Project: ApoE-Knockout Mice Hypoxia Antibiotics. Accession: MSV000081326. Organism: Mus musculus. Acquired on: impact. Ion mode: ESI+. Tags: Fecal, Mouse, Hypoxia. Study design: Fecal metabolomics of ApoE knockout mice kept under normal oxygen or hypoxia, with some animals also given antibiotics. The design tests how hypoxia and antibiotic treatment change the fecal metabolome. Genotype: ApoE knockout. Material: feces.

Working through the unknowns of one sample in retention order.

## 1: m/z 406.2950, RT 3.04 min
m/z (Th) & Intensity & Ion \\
119.086 & 20 & C9H11+ \\
145.102 & 60 & C11H13+ \\
147.117 & 59 & C11H15+ \\
159.117 & 33 & C12H15+ \\
187.149 & 23 & C14H19+ \\
199.148 & 24 & C15H19+ \\
201.165 & 19 & C15H21+ \\
213.165 & 26 & C16H21+ \\
247.171 & 20 & C16H23O2+ \\
307.240 & 22 &  \\
309.257 & 43 & C23H33+ loss of CH7NO4 \\
325.253 & 87 & C23H33O+ loss of CH7NO3 \\
326.254 & 25 &  \\
335.236 & 19 & C24H31O+ loss of H9NO3 \\
353.247 & 43 & C24H33O2+ loss of 2 H2O + NH3 \\
355.262 & 100 &  \\
356.262 & 24 &  \\
371.258 & 67 & C24H35O3+ loss of H2O + NH3 \\
Interpretation: Ion C24H40NO4+, likely [M+NH4]+ of C24H36O4; structure open.
Chance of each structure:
- 3,12-Diketocholanic acid, CC(CCC(=O)O)C1CCC2C3CCC4CC(=O)CCC4(C)C3CC(=O)C12C as [M+NH4]+: 0.49
- CC(CCC(N)=O)C1CCC2C3C(O)CC4CC(O)CCC4(C)C3CC(=O)C12C as [M+H]+: 0.04
- 7,12-Dioxo-5beta-cholan-24-oic acid, CC(CCC(=O)O)C1CCC2C3C(=O)CC4CCCCC4(C)C3CC(=O)C12C as [M+NH4]+: 0.03
- not listed: 0.44

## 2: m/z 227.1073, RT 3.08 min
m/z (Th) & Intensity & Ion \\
91.050 & 19 &  \\
103.054 & 30 & C8H7+ \\
104.058 & 18 &  \\
121.066 & 45 & C8H9O+ \\
141.067 & 21 &  \\
152.062 & 39 & C12H8+• \\
165.070 & 100 & C13H9+ loss of C2H6O2 \\
166.077 & 79 & C13H10+• \\
167.085 & 33 & C13H11+ loss of C2H4O2 \\
176.062 & 28 & C14H8+• \\
177.070 & 35 & C14H9+ loss of CH6O2 \\
178.077 & 33 & C14H10+• \\
183.084 & 32 &  \\
194.072 & 60 & C14H10O+• \\
195.080 & 29 & C14H11O+ loss of CH4O \\
211.078 & 39 &  \\
212.082 & 60 &  \\
227.106 & 16 & C15H15O2+ precursor \\
Interpretation: [M+H]+ of C15H14O2; best candidate, uncertain: Pinosylvin methyl ether, COc1cc(O)cc(C=Cc2ccccc2)c1. Likely class: Stilbenes.
Chance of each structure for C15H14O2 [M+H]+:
- Pinosylvin methyl ether, COc1cc(O)cc(C=Cc2ccccc2)c1: 0.62
- 5-methoxy-2-[(E)-2-phenylethenyl]phenol, COc1ccc(C=Cc2ccccc2)c(O)c1: 0.06
- not listed: 0.32

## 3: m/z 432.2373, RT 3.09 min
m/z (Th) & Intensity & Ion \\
91.056 & 12 &  \\
95.085 & 12 & C7H11+ \\
107.085 & 49 & C8H11+ \\
109.101 & 12 & C8H13+ \\
119.085 & 100 & C9H11+ \\
120.088 & 16 &  \\
133.102 & 11 & C10H13+ \\
135.080 & 55 & C9H11O+ \\
135.118 & 11 & C10H15+ \\
145.102 & 11 & C11H13+ \\
147.118 & 12 & C11H15+ \\
161.132 & 22 & C12H17+ \\
163.149 & 12 & C12H19+ \\
171.115 & 12 &  \\
175.146 & 27 &  \\
199.149 & 11 & C15H19+ \\
215.179 & 11 & C16H23+ \\
397.310 & 13 &  \\
Interpretation: Ion formula probably C24H34NO6+.

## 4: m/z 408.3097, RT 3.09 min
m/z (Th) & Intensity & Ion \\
119.085 & 31 & C9H11+ \\
121.101 & 58 & C9H13+ \\
133.103 & 32 &  \\
135.118 & 57 & C10H15+ \\
145.103 & 66 & C11H13+ \\
147.118 & 47 & C11H15+ \\
149.134 & 54 & C11H17+ \\
161.134 & 80 &  \\
163.149 & 38 & C12H19+ \\
175.148 & 55 & C13H19+ \\
201.165 & 37 & C15H21+ \\
213.164 & 32 & C16H21+ \\
215.182 & 45 &  \\
257.226 & 27 & C19H29+ \\
309.257 & 57 & C23H33+ loss of CH9NO4 \\
325.250 & 32 &  \\
355.262 & 51 & C24H35O2+ loss of 2 H2O + NH3 \\
357.279 & 100 &  \\
Interpretation: Composition C24H42NO4+; not identified further. Likely class: Steroids and steroid derivatives.

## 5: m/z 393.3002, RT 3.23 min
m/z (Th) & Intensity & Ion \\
107.085 & 17 & C8H11+ \\
109.101 & 20 & C8H13+ \\
119.086 & 17 & C9H11+ \\
133.102 & 22 & C10H13+ \\
135.117 & 18 & C10H15+ \\
147.118 & 25 & C11H15+ \\
149.134 & 23 &  \\
159.119 & 17 &  \\
161.133 & 22 & C12H17+ \\
163.148 & 28 & C12H19+ \\
175.148 & 18 & C13H19+ \\
201.165 & 18 & C15H21+ \\
215.180 & 34 & C16H23+ \\
247.170 & 24 & C16H23O2+ \\
261.185 & 17 & C17H25O2+ \\
275.199 & 18 & C18H27O2+ \\
357.278 & 100 & C24H37O2+ loss of 2 H2O \\
358.281 & 22 &  \\
Interpretation: Tentatively Deoxycholic acid, CC(CCC(=O)O)C1CCC2C3CCC4CC(O)CCC4(C)C3CC(O)C12C or a related isomer (C24H40O4, [M+H]+).
Chance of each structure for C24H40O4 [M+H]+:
- Deoxycholic acid, CC(CCC(=O)O)C1CCC2C3CCC4CC(O)CCC4(C)C3CC(O)C12C: 0.37
- Hyodeoxycholic acid, CC(CCC(=O)O)C1CCC2C3CC(O)C4CC(O)CCC4(C)C3CCC12C: 0.11
- ChenoDeoxyCholic acid, CC(CCC(=O)O)C1CCC2C3C(O)CC4CC(O)CCC4(C)C3CCC12C: 0.11
- CC(CCC(=O)O)C1CCC2C3CCC4CC(O)CCC4(C)C3C(O)CC12C: 0.04
- not listed: 0.37

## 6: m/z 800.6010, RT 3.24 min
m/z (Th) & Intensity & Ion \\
195.140 & 4 &  \\
215.180 & 4 &  \\
337.252 & 19 & C24H33O+ \\
338.256 & 7 &  \\
339.268 & 9 & C24H35O+ \\
355.263 & 100 & C24H35O2+ \\
356.266 & 26 &  \\
357.279 & 95 & C24H37O2+ \\
358.281 & 18 &  \\
373.274 & 77 & C24H37O3+ \\
374.275 & 17 &  \\
375.285 & 7 &  \\
408.310 & 71 & C24H42NO4+ \\
409.313 & 20 &  \\
410.320 & 7 &  \\
411.257 & 3 &  \\
413.266 & 42 &  \\
414.271 & 4 &  \\
Interpretation: Ion formula probably C48H82NO8+.

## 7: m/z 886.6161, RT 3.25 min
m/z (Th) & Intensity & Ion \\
104.107 & 13 & C5H14NO+ \\
184.074 & 42 & C5H15NO4P+ \\
185.077 & 3 &  \\
311.258 & 2 &  \\
357.278 & 5 & C24H37O2+ \\
358.286 & 3 &  \\
476.312 & 6 &  \\
477.321 & 3 &  \\
493.253 & 4 &  \\
494.323 & 100 & C24H49NO7P+ \\
495.325 & 22 &  \\
496.333 & 5 &  \\
Interpretation: Ion formula probably C48H89NO11P+. A better scan would help confirm this.

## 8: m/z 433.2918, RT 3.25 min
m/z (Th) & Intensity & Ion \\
107.084 & 15 &  \\
120.081 & 7 &  \\
135.114 & 9 &  \\
145.099 & 11 &  \\
147.113 & 8 &  \\
195.140 & 8 & C12H19O2+ \\
201.170 & 9 &  \\
247.160 & 9 &  \\
261.187 & 9 & C17H25O2+ \\
339.267 & 8 &  \\
357.277 & 20 & C22H38NaO2+ loss of C2H4O3 \\
395.220 & 15 &  \\
413.234 & 21 &  \\
415.281 & 100 & C24H40NaO4+ loss of H2O \\
416.284 & 46 &  \\
429.226 & 9 &  \\
431.249 & 34 &  \\
433.295 & 29 & C24H42NaO5+ precursor \\
Interpretation: Ion formula probably C24H42NaO5+.

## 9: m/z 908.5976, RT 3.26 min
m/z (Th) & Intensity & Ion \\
104.107 & 30 & C5H14NO+ \\
146.981 & 7 &  \\
184.074 & 29 &  \\
268.256 & 3 &  \\
311.257 & 2 &  \\
357.281 & 5 & C24H37O2+ \\
374.277 & 3 &  \\
399.329 & 3 &  \\
457.232 & 45 &  \\
458.238 & 14 &  \\
459.247 & 6 &  \\
515.277 & 3 &  \\
515.336 & 3 &  \\
516.304 & 100 & C24H48NNaO7P+ \\
517.310 & 30 &  \\
518.313 & 9 &  \\
519.312 & 2 &  \\
520.337 & 10 & C24H52NNaO7P+ \\
Interpretation: Ion formula probably C48H88NNaO11P+. Another ion of the same compound would help confirm this.

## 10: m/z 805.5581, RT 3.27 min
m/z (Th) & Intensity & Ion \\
357.278 & 13 &  \\
358.282 & 5 &  \\
413.266 & 100 & C24H38NaO4+ \\
414.270 & 25 &  \\
415.281 & 48 & C24H40NaO4+ \\
416.286 & 10 &  \\
433.293 & 14 &  \\
434.296 & 3 &  \\
Interpretation: Ion formula probably C48H78NaO8+. Another ion of the same compound would help confirm this.

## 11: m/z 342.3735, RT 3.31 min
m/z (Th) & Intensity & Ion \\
83.077 & 1 &  \\
137.062 & 1 &  \\
158.096 & 1 &  \\
159.057 & 1 &  \\
184.205 & 4 &  \\
185.209 & 1 &  \\
186.223 & 14 & C12H28N+ \\
187.224 & 2 &  \\
200.207 & 1 &  \\
201.107 & 1 &  \\
202.218 & 16 & C12H28NO+ \\
203.220 & 2 &  \\
204.033 & 1 &  \\
204.227 & 1 &  \\
217.046 & 1 &  \\
229.108 & 1 &  \\
340.250 & 1 &  \\
342.373 & 100 & C22H48NO+ precursor \\
Interpretation: Ion formula probably C22H48NO+. A better scan would help confirm this.

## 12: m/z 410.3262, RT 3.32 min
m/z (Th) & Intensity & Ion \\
107.086 & 16 & C8H11+ \\
109.102 & 14 & C8H13+ \\
133.102 & 15 & C10H13+ \\
135.116 & 18 &  \\
147.117 & 19 & C11H15+ \\
149.134 & 15 & C11H17+ \\
159.117 & 15 & C12H15+ \\
161.131 & 13 &  \\
175.149 & 15 & C13H19+ \\
201.167 & 15 &  \\
213.164 & 18 & C16H21+ \\
215.179 & 15 & C16H23+ \\
247.170 & 18 &  \\
337.253 & 38 &  \\
355.263 & 53 &  \\
356.267 & 12 &  \\
357.279 & 100 & C24H37O2+ loss of 2 H2O + NH3 \\
358.285 & 28 &  \\
Interpretation: [M+NH4]+ of C24H40O4; probably Deoxycholic acid, CC(CCC(=O)O)C1CCC2C3CCC4CC(O)CCC4(C)C3CC(O)C12C or a near isomer.
Chance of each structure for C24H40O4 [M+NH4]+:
- Deoxycholic acid, CC(CCC(=O)O)C1CCC2C3CCC4CC(O)CCC4(C)C3CC(O)C12C: 0.15
- Hyodeoxycholic acid, CC(CCC(=O)O)C1CCC2C3CC(O)C4CC(O)CCC4(C)C3CCC12C: 0.11
- ChenoDeoxyCholic acid, CC(CCC(=O)O)C1CCC2C3C(O)CC4CC(O)CCC4(C)C3CCC12C: 0.07
- CC1CCC2(C)C(C1)CC(O)C1C3CCC(C(C)CCC(=O)O)C3C(O)CC12: 0.06
- CC(CCC(=O)O)C1CCC2C3CCC4CC(O)CCC4(C)C3C(O)CC12C: 0.04
- not listed: 0.57

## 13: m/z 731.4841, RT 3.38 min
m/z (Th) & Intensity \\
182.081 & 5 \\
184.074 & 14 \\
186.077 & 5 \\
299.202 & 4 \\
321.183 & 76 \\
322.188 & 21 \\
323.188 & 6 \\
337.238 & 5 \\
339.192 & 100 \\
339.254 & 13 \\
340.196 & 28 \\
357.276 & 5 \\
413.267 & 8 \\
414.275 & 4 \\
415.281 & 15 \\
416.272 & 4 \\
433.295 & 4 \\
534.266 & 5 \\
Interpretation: Candidate ion formulas, none certain: C41H67N2O9+ (94% of fragment height).

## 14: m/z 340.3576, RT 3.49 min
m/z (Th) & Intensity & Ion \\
95.087 & 3 & C7H11+ \\
123.084 & 2 &  \\
127.082 & 2 &  \\
137.133 & 3 & C10H17+ \\
149.133 & 2 & C11H17+ \\
156.184 & 3 &  \\
161.103 & 2 &  \\
185.206 & 2 &  \\
186.222 & 21 & C12H28N+ \\
187.228 & 6 &  \\
198.184 & 2 &  \\
200.201 & 18 & C12H26NO+ \\
201.200 & 3 &  \\
202.217 & 7 & C12H28NO+ \\
209.099 & 2 &  \\
249.025 & 2 &  \\
292.264 & 2 &  \\
340.357 & 100 & C22H46NO+ precursor \\
Interpretation: Ion formula probably C22H46NO+. A better scan would help confirm this.

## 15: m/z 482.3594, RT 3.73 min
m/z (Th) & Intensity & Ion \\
86.097 & 7 & C5H12N+ \\
87.098 & 8 &  \\
104.107 & 86 & C5H14NO+ \\
109.099 & 5 &  \\
125.001 & 23 & C2H6O4P+ \\
143.013 & 5 &  \\
149.099 & 17 &  \\
150.099 & 5 &  \\
155.012 & 10 &  \\
165.093 & 7 &  \\
181.031 & 9 &  \\
184.073 & 100 & C5H15NO4P+ \\
185.075 & 5 &  \\
339.289 & 20 & C21H39O3+ \\
340.289 & 9 &  \\
340.316 & 6 &  \\
480.348 & 10 &  \\
482.357 & 24 & C24H53NO6P+ precursor \\
Interpretation: Probably LPC O-16:0, C24H52NO6P, as [M+H]+.

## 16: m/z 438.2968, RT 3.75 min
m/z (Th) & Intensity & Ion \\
95.080 & 19 &  \\
98.985 & 13 & H4O4P+ \\
117.073 & 10 &  \\
132.083 & 13 &  \\
147.042 & 9 &  \\
149.014 & 10 &  \\
155.009 & 27 &  \\
173.122 & 8 &  \\
184.078 & 15 &  \\
231.060 & 9 &  \\
266.285 & 100 & C18H36N+ \\
267.292 & 28 &  \\
284.294 & 55 & C18H38NO+ \\
285.295 & 12 &  \\
324.742 & 9 &  \\
364.261 & 14 & C18H39NO4P+ loss of C3H6O2 \\
420.295 & 11 &  \\
438.300 & 10 & C21H45NO6P+ precursor \\
Interpretation: Tentatively the lipid LPE O-16:1 (C21H44NO6P, [M+H]+). A better scan would help confirm this.

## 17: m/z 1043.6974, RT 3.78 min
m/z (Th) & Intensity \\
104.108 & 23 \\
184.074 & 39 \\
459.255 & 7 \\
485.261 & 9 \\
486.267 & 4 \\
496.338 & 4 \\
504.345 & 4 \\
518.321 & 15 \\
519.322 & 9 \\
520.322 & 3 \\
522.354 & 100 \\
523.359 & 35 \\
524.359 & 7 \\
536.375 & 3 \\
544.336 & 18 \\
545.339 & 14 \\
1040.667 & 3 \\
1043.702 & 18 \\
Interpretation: Composition C52H105N2O14P2+; not identified further. Some main peaks are unassigned, so the spectrum may be mixed.

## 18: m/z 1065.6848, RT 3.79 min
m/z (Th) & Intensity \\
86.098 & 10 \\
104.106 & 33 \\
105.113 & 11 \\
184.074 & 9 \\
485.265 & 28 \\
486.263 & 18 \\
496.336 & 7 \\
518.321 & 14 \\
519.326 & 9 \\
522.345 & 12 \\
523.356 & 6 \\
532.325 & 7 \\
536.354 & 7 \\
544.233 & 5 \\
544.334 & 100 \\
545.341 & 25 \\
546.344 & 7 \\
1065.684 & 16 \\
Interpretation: Ion formula probably C52H104N2NaO14P2+. Another ion of the same compound would help confirm this. Some main peaks are unassigned, so the spectrum may be mixed.

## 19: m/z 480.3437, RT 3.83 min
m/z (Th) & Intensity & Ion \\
86.096 & 12 &  \\
104.108 & 41 & C5H14NO+ \\
109.104 & 8 &  \\
125.001 & 27 & C2H6O4P+ \\
165.090 & 31 &  \\
166.067 & 10 &  \\
166.095 & 16 &  \\
181.028 & 21 &  \\
184.074 & 100 & C5H15NO4P+ \\
185.077 & 10 &  \\
203.112 & 8 &  \\
205.123 & 12 & C13H17O2+ \\
231.144 & 8 &  \\
240.099 & 18 & C8H19NO5P+ \\
308.292 & 10 &  \\
339.292 & 17 & C21H39O3+ \\
425.343 & 10 &  \\
480.342 & 36 & C24H51NO6P+ precursor \\
Interpretation: Ion C24H51NO6P+, likely [M+H]+ of C24H50NO6P; structure open.

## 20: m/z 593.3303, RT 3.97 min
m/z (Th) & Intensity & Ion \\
87.043 & 4 &  \\
95.087 & 4 & C7H11+ \\
111.120 & 4 &  \\
126.020 & 5 &  \\
126.090 & 6 &  \\
148.003 & 5 &  \\
164.073 & 4 &  \\
180.104 & 38 & C10H14NO2+ \\
181.107 & 6 &  \\
184.073 & 17 &  \\
196.130 & 6 & C6H18N3O4+ \\
202.191 & 4 & C10H24N3O+ \\
293.209 & 5 & C13H29N2O5+ \\
299.139 & 5 & C17H19N2O3+ \\
301.155 & 100 & C17H21N2O3+ \\
302.156 & 17 &  \\
324.043 & 4 &  \\
466.228 & 5 &  \\
Interpretation: [M+H]+ of C33H44N4O6; best candidate, uncertain: Urobilinogen, CCC1=C(C)C(Cc2[nH]c(Cc3[nH]c(CC4NC(=O)C(C)=C4CC)c(C)c3CCC(=O)O)c(CCC(=O)O)c2C)NC1=O. A better scan would help confirm this.
Chance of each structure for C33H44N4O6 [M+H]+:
- Urobilinogen, CCC1=C(C)C(Cc2[nH]c(Cc3[nH]c(CC4NC(=O)C(C)=C4CC)c(C)c3CCC(=O)O)c(CCC(=O)O)c2C)NC1=O: 0.50
- not listed: 0.50

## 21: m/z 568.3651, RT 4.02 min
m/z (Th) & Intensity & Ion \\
104.105 & 8 &  \\
109.101 & 7 & C8H13+ \\
126.022 & 11 & C2H8NO3S+ \\
137.133 & 8 & C10H17+ \\
151.150 & 7 &  \\
165.092 & 100 & C10H13O2+ \\
166.096 & 23 &  \\
184.075 & 7 & C12H10NO+ \\
185.098 & 6 & C13H13O+ \\
189.170 & 5 &  \\
205.121 & 7 &  \\
250.103 & 5 &  \\
314.179 & 5 & C16H28NO3S+ \\
404.275 & 9 &  \\
416.280 & 11 & C25H38NO4+ \\
419.249 & 5 & C21H39O6S+ \\
487.371 & 7 &  \\
565.349 & 6 &  \\
Interpretation: Ion formula probably C31H54NO6S+.

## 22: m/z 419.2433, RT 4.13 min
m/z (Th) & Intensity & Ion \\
105.071 & 14 & C8H9+ \\
107.086 & 15 & C8H11+ \\
109.101 & 19 & C8H13+ \\
121.103 & 19 &  \\
133.101 & 19 & C10H13+ \\
135.117 & 15 & C10H15+ \\
149.134 & 19 &  \\
151.112 & 14 & C10H15O+ \\
161.131 & 15 &  \\
175.148 & 24 & C13H19+ \\
181.088 & 24 &  \\
182.056 & 18 &  \\
187.149 & 14 & C14H19+ \\
191.071 & 13 & C11H11O3+ \\
195.103 & 16 & C11H15O3+ \\
197.082 & 100 & C10H13O4+ \\
215.182 & 14 &  \\
231.100 & 15 &  \\
Interpretation: Ion formula probably C24H35O6+.

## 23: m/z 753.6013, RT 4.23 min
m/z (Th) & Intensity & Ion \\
95.085 & 11 & C7H11+ \\
135.118 & 15 & C10H15+ \\
149.133 & 25 & C11H17+ \\
151.112 & 10 & C10H15O+ \\
163.149 & 14 & C12H19+ \\
184.076 & 17 &  \\
191.142 & 8 &  \\
195.139 & 24 & C12H19O2+ \\
205.160 & 10 & C14H21O+ \\
209.154 & 14 & C13H21O2+ \\
223.172 & 8 &  \\
249.184 & 13 &  \\
263.203 & 16 & C17H27O2+ \\
277.214 & 9 &  \\
323.273 & 16 & C24H35+ \\
341.283 & 23 & C24H37O+ \\
359.293 & 100 &  \\
360.297 & 21 &  \\
Interpretation: Composition C48H81O6+; not identified further.

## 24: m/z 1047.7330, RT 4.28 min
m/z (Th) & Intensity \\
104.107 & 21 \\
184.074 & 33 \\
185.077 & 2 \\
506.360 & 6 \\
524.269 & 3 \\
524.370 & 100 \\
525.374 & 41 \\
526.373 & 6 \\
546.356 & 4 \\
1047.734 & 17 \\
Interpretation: Composition C52H109N2O14P2+; not identified further. Some main peaks are unassigned, so the spectrum may be mixed.

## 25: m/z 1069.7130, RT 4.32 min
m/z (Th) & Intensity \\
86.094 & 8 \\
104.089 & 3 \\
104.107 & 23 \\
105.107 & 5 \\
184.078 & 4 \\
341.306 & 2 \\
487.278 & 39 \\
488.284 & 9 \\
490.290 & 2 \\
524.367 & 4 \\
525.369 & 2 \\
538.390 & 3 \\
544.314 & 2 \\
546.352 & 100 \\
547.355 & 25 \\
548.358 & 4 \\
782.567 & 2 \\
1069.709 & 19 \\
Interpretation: Composition C52H108N2NaO14P2+; not identified further. Some main peaks are unassigned, so the spectrum may be mixed.
